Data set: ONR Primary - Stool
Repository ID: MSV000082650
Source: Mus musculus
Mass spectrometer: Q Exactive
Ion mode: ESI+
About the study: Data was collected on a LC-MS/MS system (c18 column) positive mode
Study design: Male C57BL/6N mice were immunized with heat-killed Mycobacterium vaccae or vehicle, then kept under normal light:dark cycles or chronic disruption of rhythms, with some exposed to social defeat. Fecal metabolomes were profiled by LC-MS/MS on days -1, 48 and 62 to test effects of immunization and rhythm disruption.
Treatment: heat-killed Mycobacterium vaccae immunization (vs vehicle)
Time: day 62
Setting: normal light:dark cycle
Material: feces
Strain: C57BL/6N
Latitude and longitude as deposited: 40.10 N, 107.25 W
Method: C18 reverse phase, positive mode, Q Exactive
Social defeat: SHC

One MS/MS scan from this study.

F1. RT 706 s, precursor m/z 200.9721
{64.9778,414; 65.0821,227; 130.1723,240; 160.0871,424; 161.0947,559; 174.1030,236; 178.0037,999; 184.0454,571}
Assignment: Reads as inorganic or metal-containing ion. A better scan would help confirm this. Estimated probability 0.78.
